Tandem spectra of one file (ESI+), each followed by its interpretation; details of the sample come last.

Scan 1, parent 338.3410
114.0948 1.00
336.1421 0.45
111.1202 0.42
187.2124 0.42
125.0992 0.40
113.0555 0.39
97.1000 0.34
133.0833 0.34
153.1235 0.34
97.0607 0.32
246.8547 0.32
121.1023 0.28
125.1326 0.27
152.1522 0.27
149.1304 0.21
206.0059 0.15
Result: By mass alone: 125.1326 C9H17+, 121.1023 C9H13+, 97.1000 C7H13+. Formula: undetermined. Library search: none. RT = 8.6 min

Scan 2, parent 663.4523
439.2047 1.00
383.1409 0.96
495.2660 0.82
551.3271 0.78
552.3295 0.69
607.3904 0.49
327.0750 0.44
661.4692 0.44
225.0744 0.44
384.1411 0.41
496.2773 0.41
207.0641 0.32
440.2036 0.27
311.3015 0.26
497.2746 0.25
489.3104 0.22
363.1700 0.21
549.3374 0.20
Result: Likely formula C42H63O4P ([M+H]+, ion C42H64O4P+). RT = 8.7 min

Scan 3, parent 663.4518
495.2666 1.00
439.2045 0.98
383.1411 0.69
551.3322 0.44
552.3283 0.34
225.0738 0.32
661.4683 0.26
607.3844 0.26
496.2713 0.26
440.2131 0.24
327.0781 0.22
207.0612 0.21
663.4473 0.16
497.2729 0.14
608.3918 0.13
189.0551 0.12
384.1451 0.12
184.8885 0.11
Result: Formula: undetermined. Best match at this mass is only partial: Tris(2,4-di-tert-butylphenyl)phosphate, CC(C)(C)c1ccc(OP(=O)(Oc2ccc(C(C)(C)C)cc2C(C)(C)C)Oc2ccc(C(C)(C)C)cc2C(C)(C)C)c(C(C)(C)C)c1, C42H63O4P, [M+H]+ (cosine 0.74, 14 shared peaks). RT = 8.7 min

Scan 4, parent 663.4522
495.2669 1.00 C30H40O4P+
439.2036 0.67 C26H32O4P+
383.1412 0.66 C22H24O4P+
496.2705 0.40
551.3334 0.39 C34H48O4P+
440.2059 0.30
384.1490 0.28
607.3950 0.27 C38H56O4P+
327.0772 0.23 C18H16O4P+
552.3329 0.16
608.3926 0.12
661.4645 0.12
328.0826 0.09
497.2719 0.07
385.1451 0.07
441.2062 0.06
225.0750 0.06
307.1071 0.06 C16H20O4P+
Result: [M+H]+ of C42H63O4P, probably Tris(2,4-di-tert-butylphenyl)phosphate, CC(C)(C)c1ccc(OP(=O)(Oc2ccc(C(C)(C)C)cc2C(C)(C)C)Oc2ccc(C(C)(C)C)cc2C(C)(C)C)c(C(C)(C)C)c1. Class: Organic phosphoric acids and derivatives. (p = 0.80). RT = 8.7 min.
Candidates for C42H63O4P [M+H]+, with the chance of each: Tris(2,4-di-tert-butylphenyl)phosphate, CC(C)(C)c1ccc(OP(=O)(Oc2ccc(C(C)(C)C)cc2C(C)(C)C)Oc2ccc(C(C)(C)C)cc2C(C)(C)C)c(C(C)(C)C)c1: 80%; other: 20%

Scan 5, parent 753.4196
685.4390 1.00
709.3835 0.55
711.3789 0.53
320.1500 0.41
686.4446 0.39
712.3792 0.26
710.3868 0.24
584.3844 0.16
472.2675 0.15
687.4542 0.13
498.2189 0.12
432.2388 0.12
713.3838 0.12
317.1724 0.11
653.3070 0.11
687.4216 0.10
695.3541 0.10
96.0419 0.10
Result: Losses from the precursor: C3H6 to 711.3789. Formula: undetermined. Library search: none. RT = 8.7 min

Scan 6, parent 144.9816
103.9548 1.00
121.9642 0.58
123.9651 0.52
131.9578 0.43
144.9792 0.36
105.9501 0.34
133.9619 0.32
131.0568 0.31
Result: Reads as inorganic or metal-containing ion. (p = 0.80). RT = 8.8 min

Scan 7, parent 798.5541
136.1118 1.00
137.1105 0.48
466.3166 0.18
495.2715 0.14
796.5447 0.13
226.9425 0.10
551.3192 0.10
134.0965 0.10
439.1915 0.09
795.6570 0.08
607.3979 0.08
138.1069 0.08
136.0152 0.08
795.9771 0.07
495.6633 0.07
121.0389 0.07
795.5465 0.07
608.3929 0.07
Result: Formula: undetermined. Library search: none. RT = 8.8 min

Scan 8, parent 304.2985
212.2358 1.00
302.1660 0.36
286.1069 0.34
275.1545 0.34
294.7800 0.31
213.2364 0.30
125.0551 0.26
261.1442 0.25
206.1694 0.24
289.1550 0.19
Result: [M]+ of C21H38N; a weak lead is Benzododecinium, CCCCCCCCCCCC[N+](C)(C)Cc1ccccc1 or something close to it. Some main peaks are unassigned, so the spectrum may be mixed. RT = 8.8 min

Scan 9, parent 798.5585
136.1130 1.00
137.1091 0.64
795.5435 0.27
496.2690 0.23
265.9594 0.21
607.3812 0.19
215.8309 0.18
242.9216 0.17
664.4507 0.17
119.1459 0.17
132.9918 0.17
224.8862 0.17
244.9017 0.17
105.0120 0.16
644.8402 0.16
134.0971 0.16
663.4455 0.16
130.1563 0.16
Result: By mass alone: 137.1091 C8H13N2+, 136.1130 C9H14N+. Formula: undetermined. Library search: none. RT = 8.8 min

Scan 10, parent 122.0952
107.0714 1.00
106.0656 1.00 C7H8N+
106.0977 0.19
108.0752 0.17
Result: Tentatively N,N-Dimethylaniline, CN(C)c1ccccc1 (C8H11N, [M+H]+). (p = 0.66). RT = 8.8 min.
Candidates for C8H11N [M+H]+, with the chance of each: N,N-Dimethylaniline, CN(C)c1ccccc1: 66%; other: 34%

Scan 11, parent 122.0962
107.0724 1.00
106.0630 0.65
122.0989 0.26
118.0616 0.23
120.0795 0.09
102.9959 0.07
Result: Tentatively N,N-Dimethylaniline, CN(C)c1ccccc1 (C8H11N, [M+H]+). This scan alone may not settle the call. (p = 0.62). RT = 8.9 min.
Candidates for C8H11N [M+H]+, with the chance of each: N,N-Dimethylaniline, CN(C)c1ccccc1: 62%; other: 38%

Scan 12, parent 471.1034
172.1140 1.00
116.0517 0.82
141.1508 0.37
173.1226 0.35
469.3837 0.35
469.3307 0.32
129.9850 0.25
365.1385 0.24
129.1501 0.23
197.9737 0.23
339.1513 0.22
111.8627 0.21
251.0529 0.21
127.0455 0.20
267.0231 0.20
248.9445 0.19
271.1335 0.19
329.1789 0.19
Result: Candidate ion formulas, none certain: C14H25N4O10P2+, score 0.08. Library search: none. RT = 8.9 min

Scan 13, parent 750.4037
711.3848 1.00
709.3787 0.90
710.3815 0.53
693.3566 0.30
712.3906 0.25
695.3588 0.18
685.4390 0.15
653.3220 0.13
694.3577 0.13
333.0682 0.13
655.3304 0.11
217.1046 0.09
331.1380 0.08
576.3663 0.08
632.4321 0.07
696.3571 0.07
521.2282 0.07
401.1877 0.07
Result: Candidate ion formulas, none certain: C39H60NO13+, score 0.23. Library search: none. RT = 8.9 min

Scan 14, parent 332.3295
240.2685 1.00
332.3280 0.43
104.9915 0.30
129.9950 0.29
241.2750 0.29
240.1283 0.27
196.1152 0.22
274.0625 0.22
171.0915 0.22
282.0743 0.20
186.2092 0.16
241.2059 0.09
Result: [M]+ of C23H42N; a weak lead is Benzyl-dimethyl-tetradecylammonium, CCCCCCCCCCCCCC[N+](C)(C)Cc1ccccc1 or something close to it. RT = 8.9 min

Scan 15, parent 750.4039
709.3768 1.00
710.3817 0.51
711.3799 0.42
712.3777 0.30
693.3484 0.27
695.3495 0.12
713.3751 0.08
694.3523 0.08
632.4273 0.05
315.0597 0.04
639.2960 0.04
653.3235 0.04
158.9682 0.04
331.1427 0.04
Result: Candidate ion formulas, none certain: C39H60NO13+, score 0.12. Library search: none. RT = 8.9 min

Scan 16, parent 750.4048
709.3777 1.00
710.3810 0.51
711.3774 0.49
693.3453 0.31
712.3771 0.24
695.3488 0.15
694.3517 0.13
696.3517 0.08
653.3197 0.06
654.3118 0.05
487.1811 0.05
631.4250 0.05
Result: Losses from the precursor: C4H8 to 694.3517. Candidate ion formulas, none certain: C39H60NO13+, score 0.12. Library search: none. RT = 9.0 min

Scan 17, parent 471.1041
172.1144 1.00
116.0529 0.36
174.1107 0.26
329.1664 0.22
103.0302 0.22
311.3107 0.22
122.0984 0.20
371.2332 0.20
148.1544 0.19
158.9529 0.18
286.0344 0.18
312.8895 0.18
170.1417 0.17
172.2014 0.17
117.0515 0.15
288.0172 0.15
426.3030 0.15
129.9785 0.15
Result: By mass alone: 148.1544 C5H18N5+, 122.0984 C8H12N+. Formula: undetermined. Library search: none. RT = 9.0 min

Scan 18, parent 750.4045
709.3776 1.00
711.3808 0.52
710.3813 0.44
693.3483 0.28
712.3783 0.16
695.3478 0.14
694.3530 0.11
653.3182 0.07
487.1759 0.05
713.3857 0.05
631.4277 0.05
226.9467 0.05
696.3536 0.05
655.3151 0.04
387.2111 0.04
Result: Candidate ion formulas, none certain: C39H60NO13+, score 0.21. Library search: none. RT = 9.0 min

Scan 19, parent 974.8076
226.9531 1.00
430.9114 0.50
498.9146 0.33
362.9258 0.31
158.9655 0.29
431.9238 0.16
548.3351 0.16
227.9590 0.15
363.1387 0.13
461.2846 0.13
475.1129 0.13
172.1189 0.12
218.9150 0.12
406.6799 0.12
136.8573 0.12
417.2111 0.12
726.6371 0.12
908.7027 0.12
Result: Tentative composition C63H108NO6+. This scan alone may not settle the call. Some main peaks are unassigned, so the spectrum may be mixed. RT = 9.1 min

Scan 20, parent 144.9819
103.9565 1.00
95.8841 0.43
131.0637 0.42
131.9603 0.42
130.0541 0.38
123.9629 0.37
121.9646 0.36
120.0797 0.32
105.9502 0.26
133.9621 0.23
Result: Tentative composition C5H2N2NaS+. This scan alone may not settle the call. Some main peaks are unassigned, so the spectrum may be mixed. RT = 9.1 min

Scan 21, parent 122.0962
106.0646 1.00 C7H8N+
107.0725 0.56
120.0778 0.20
Result: Tentatively N,N-Dimethylaniline, CN(C)c1ccccc1 (C8H11N, [M+H]+). Class: Pyridines and derivatives. (p = 0.59). RT = 9.1 min.
Candidates for C8H11N [M+H]+, with the chance of each: N,N-Dimethylaniline, CN(C)c1ccccc1: 59%; 2,4,6-Trimethylpyridine, Cc1cc(C)nc(C)c1: 5%; other: 36%

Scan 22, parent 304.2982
212.2356 1.00 C14H30N+
98.0951 0.19 C6H12N+
247.1175 0.17
241.2337 0.15
135.1049 0.15
291.1619 0.15
287.1513 0.11
213.2391 0.07
214.1469 0.05
217.1574 0.05
Result: Tentative composition C21H38N+. Class: Benzene and substituted derivatives. (p = 0.75). RT = 9.1 min

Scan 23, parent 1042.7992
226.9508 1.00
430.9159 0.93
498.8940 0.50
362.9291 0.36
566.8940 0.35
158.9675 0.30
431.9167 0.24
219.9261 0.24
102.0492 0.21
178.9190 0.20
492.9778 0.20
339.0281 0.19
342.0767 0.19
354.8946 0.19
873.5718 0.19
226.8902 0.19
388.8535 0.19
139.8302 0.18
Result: Tentative composition C64H109NNaO8+. Another ion of the same compound would help confirm this. Some main peaks are unassigned, so the spectrum may be mixed. RT = 9.1 min

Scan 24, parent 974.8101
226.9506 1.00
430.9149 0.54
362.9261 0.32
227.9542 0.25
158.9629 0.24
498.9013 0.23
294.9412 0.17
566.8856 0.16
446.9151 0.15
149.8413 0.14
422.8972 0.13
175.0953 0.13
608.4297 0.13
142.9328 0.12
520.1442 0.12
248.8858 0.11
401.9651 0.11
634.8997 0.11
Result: Tentative composition C63H108NO6+. This scan alone may not settle the call. Some main peaks are unassigned, so the spectrum may be mixed. RT = 9.1 min

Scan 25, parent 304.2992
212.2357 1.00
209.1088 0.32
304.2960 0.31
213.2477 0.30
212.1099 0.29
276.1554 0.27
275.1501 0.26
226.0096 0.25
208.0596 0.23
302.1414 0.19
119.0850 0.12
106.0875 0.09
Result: Tentative composition C21H38N+. RT = 9.1 min

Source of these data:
Instrument: maXis
Preparation in this study: Compounds diluted from 10 mM DMSO stock to 10 µM in methanol; Kinetex C18 column, 7 min water-acetonitrile gradient with 0.1% formic acid; maXis qTOF, positive ESI, data-dependent MS/MS.
This injection: run type: standard; method: Bruker maXis qTOF, positive ESI, C18 reversed phase LC-MS/MS; material: natural product library compound MLS000877015
Dataset: NIH Natural Products Library
